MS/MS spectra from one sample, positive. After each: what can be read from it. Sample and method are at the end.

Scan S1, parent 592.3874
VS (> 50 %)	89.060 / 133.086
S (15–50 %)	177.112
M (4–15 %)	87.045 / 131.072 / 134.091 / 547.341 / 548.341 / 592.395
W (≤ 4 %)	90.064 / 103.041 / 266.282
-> Ion C26H58NO13+, likely [M+NH4]+ of C26H54O13; structure open. Likely class: Organooxygen compounds. Estimated probability 0.77. tR 155 s.
Annotated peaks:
- 592.395 C26H58NO13+ precursor
- 177.112 C8H17O4+
- 89.060 C4H9O2+
- 87.045 C4H7O2+
Structure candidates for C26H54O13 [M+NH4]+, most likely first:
- CCOCCOCCOCCOCCOCCOCCOCCOCCOCCOCCOCCOCCO 0.43
- OCCOCCOCCOCCOCCOCCCCOCCOCCOCCOCCOCCOCCO 0.05
- something else 0.52

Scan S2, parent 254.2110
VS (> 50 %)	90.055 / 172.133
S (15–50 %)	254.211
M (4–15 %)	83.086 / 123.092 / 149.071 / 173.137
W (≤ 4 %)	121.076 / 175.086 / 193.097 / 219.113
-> Ion formula probably C15H28NO2+. A better scan would help confirm this. Estimated probability 0.89. tR 148 s.
Annotated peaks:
- 254.211 C15H28NO2+ precursor
- 172.133 C9H18NO2+ loss of C6H10
- 90.055 C3H8NO2+ loss of C12H20
- 83.086 C6H11+ loss of C9H17NO2

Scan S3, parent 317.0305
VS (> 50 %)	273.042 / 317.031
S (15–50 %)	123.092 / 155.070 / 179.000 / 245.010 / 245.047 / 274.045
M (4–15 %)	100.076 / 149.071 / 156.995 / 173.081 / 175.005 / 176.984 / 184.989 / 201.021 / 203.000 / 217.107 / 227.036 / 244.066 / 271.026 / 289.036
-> Mass differences fit CO to 289.036, CO2 to 273.042, CH2O2 to 271.026, C5H8O4 to 184.989. Formula: undetermined. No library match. tR 148 s.

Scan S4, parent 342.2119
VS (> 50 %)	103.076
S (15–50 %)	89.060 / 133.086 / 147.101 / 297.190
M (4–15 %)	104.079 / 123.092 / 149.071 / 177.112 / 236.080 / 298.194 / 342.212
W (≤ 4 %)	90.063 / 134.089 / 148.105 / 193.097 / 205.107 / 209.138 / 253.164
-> Tentatively COCCOCCOCCOCCOCCOCCOC=O or a related isomer (C14H28O8, [M+NH4]+). Estimated probability 0.51. tR 150 s.
Annotated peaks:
- 342.212 C14H32NO8+ precursor
- 297.190 C13H29O7+ loss of CH3NO
- 177.112 C8H17O4+ loss of C6H15NO4
- 147.101 C7H15O3+ loss of C7H17NO5
- 103.076 C5H11O2+
- 89.060 C4H9O2+
Structure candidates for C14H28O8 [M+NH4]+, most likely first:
- COCCOCCOCCOCCOCCOCCOC=O 0.33
- something else 0.67

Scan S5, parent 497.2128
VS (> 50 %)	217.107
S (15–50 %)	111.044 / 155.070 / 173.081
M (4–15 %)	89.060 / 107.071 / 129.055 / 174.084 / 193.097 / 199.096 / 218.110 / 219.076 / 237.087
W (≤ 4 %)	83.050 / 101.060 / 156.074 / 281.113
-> Reads as magnesium adduct ion (MgC17H37N4O9S+). Estimated probability 0.82. tR 143 s.

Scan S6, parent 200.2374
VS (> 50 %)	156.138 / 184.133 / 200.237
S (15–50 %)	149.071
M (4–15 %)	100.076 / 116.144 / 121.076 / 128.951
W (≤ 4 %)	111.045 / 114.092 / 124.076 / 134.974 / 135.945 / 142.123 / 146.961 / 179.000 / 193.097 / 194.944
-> Ion formula probably C13H30N+. Some main peaks are unassigned, so the spectrum may be mixed. tR 153 s.

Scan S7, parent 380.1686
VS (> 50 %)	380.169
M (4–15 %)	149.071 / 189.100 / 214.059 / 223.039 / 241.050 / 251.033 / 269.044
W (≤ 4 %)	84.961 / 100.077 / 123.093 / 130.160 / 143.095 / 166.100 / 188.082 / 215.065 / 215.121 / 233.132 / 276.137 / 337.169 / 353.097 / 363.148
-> Ion C18H23N5NaO3+, likely [M+Na]+ of C18H23N5O3; structure open. This ion alone may not settle the call. Estimated probability 0.81. tR 151 s.
Annotated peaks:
- 380.169 C18H23N5NaO3+ precursor
- 214.059 C9H9N3NaO2+ loss of C9H14N2O
- 188.082 C10H10N3O+ loss of C8H13N2NaO2
- 166.100 C10H14O2+•
- 149.071 C8H9N2O+

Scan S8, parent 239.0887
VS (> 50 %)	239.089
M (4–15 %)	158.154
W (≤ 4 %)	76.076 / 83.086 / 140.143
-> The ion is C10H16NaO5+. This ion alone may not settle the call. tR 143 s.

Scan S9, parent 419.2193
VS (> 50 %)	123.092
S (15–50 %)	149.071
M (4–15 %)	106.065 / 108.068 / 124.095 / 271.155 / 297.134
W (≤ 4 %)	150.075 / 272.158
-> Tentatively Cc1ccc(NC(=O)NC(C)c2ccccn2)cc1NC(=O)NC(C)c1ccccn1 or a related isomer (C23H26N6O2, [M+H]+). Likely class: Benzene and substituted derivatives. Estimated probability 0.51. tR 149 s.
Annotated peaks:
- 297.134 C16H17N4O2+ loss of C7H10N2
- 271.155 C15H19N4O+ loss of C8H8N2O
- 149.071 C8H9N2O+
- 123.092 C7H11N2+
- 106.065 C7H8N+

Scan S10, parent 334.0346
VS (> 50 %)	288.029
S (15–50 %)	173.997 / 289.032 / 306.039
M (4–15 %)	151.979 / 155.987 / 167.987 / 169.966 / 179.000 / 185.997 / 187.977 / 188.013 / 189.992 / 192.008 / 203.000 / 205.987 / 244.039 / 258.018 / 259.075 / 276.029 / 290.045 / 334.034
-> Reads as iron adduct ion (FeC11H18O8+). Estimated probability 0.80. tR 146 s.

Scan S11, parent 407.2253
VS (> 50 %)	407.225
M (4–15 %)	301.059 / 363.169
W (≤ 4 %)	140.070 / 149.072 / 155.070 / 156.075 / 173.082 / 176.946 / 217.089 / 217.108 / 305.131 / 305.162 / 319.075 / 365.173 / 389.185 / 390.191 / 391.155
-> Ion formula probably C17H36NaO9+. This ion alone may not settle the call. tR 150 s.

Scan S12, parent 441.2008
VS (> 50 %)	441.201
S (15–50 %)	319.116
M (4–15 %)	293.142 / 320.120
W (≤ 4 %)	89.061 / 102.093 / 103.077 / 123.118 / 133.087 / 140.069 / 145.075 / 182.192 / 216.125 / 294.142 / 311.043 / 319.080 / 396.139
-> Tentatively Cc1ccc(NC(=O)NC(C)c2ccccn2)cc1NC(=O)NC(C)c1ccccn1 or a related isomer (C23H26N6O2, [M+Na]+). Likely class: Benzene and substituted derivatives. This ion alone may not settle the call. Estimated probability 0.50. tR 151 s.
Annotated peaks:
- 441.201 C23H26N6NaO2+ precursor
- 319.116 C16H16N4NaO2+ loss of C7H10N2

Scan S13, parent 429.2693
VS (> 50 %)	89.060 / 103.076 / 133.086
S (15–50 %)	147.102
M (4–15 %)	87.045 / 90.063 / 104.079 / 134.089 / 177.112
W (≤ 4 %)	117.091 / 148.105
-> Likely nonaethylene glycol monomethyl ether, COCCOCCOCCOCCOCCOCCOCCOCCOCCO (C19H40O10, [M+H]+). Likely class: Organooxygen compounds. Estimated probability 0.76. tR 153 s.
Annotated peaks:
- 177.112 C8H17O4+
- 147.102 C7H15O3+
- 103.076 C5H11O2+
- 89.060 C4H9O2+
- 87.045 C4H7O2+
Structure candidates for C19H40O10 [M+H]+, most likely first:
- nonaethylene glycol monomethyl ether, COCCOCCOCCOCCOCCOCCOCCOCCOCCO 0.76
- something else 0.24

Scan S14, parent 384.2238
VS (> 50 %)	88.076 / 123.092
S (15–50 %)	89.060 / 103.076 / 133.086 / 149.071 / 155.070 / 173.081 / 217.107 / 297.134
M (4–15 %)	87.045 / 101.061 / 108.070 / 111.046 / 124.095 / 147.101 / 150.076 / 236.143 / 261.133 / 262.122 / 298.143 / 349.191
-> Ion formula probably C16H34NO9+. A better scan would help confirm this. Estimated probability 0.84. tR 153 s.
Annotated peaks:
- 147.101 C7H15O3+
- 103.076 C5H11O2+
- 89.060 C4H9O2+
- 87.045 C4H7O2+

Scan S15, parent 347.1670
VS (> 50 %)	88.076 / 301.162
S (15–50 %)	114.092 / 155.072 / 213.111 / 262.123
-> Mass differences fit CH2O2 to 301.162. Small ions: 88.076 C4H10NO+. Formula: undetermined. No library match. tR 149 s.

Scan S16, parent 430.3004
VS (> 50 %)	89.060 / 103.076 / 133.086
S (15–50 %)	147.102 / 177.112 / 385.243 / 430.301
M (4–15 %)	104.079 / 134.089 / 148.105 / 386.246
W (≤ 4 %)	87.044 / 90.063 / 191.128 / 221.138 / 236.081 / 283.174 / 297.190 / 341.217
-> Mass differences fit C2H7N to 385.243. Small ions: 89.060 C4H9O2+. Commonly read as 89.060 (polyethylene glycol unit), though other structures fit. Formula: undetermined. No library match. tR 143 s.

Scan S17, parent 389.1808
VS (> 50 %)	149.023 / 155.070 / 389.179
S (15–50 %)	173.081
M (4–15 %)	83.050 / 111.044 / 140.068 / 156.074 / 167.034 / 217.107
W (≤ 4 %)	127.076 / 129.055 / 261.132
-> [M+H]+ of C18H28O9; best candidate, uncertain: 1,4,7,14,17-pentaoxacyclotricosane-8,13,18,23-tetrone, O=C1CCCCC(=O)OCCOC(=O)CCCCC(=O)OCCOCCO1. Estimated probability 0.63. tR 152 s.
Annotated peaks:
- 389.179 C18H29O9+ precursor
- 217.107 C10H17O5+ loss of C8H12O4
- 167.034 C8H7O4+
- 149.023 C8H5O3+
- 111.044 C6H7O2+
- 83.050 C5H7O+
Structure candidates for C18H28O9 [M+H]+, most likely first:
- 1,4,7,14,17-pentaoxacyclotricosane-8,13,18,23-tetrone, O=C1CCCCC(=O)OCCOC(=O)CCCCC(=O)OCCOCCO1 0.63
- something else 0.37

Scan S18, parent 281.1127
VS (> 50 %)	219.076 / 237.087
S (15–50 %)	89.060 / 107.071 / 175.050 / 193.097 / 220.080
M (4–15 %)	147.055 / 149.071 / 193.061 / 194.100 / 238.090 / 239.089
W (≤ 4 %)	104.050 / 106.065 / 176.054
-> Formula candidates: C13H17N2O5+ 0.51. The first would be C13H16N2O5 as [M+H]+. Assuming C13H17N2O5+: fragment formulas: 237.087 C11H13N2O4+, 219.076 C11H11N2O3+, 193.097 C10H13N2O2+, 193.061 C9H9N2O3+, 175.050 C9H7N2O2+, 149.071 C8H9N2O+, 147.055 C8H7N2O+, 107.071 C4H11O3+, 89.060 C4H9O2+. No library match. tR 145 s.

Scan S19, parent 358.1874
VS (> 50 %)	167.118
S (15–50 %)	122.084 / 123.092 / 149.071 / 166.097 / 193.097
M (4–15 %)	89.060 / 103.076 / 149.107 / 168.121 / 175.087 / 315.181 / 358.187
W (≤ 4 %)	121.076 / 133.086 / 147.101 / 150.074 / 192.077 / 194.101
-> Ion C18H24N5O3+, likely [M+H]+ of C18H23N5O3; structure open. Estimated probability 0.86. tR 151 s.
Annotated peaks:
- 358.187 C18H24N5O3+ precursor
- 315.181 C17H23N4O2+ loss of HNCO
- 193.097 C10H13N2O2+ loss of C8H11N3O
- 175.087 C10H11N2O+ loss of C8H13N3O2
- 167.118 C9H15N2O+ loss of C9H9N3O2
- 166.097 C8H12N3O+ loss of C10H12N2O2
- 149.107 C9H13N2+
- 149.071 C8H9N2O+
- 123.092 C7H11N2+
- 122.084 C7H10N2+•
- 103.076 C5H11O2+

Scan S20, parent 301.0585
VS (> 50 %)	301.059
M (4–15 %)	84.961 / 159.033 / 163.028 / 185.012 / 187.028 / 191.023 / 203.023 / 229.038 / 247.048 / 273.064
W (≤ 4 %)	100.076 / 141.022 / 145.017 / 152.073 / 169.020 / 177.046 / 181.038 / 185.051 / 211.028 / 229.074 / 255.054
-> Reads as metal adduct ion. Estimated probability 0.79. tR 150 s.

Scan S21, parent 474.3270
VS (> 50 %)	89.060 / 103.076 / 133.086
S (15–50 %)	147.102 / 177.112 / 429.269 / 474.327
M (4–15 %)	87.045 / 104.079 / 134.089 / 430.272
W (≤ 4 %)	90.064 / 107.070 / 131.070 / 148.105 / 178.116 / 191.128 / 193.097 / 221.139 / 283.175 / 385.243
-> Ion C21H48NO10+, likely [M+NH4]+ of C21H44O10; structure open. Likely class: Organooxygen compounds. A better scan would help confirm this. Estimated probability 0.91. tR 153 s.
Annotated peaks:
- 474.327 C21H48NO10+ precursor
- 429.269 C19H41O10+ loss of C2H7N
- 177.112 C8H17O4+
- 147.102 C7H15O3+
- 103.076 C5H11O2+
- 89.060 C4H9O2+
- 87.045 C4H7O2+

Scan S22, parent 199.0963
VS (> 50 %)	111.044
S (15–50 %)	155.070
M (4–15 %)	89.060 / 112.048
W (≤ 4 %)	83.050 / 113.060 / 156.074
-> Ion formula probably C10H15O4+. Estimated probability 0.69. tR 145 s.
Annotated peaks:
- 111.044 C6H7O2+ loss of C4H8O2
- 89.060 C4H9O2+ loss of C6H6O2

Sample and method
Organism or sample type: Homo sapiens
Instrument: Q Exactive
Preparation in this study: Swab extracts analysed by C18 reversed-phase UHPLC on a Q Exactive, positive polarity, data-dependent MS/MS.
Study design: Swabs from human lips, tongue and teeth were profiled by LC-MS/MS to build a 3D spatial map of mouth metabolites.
Material: mouth swab
Method: C18 RP-UHPLC, Q Exactive, positive mode
Data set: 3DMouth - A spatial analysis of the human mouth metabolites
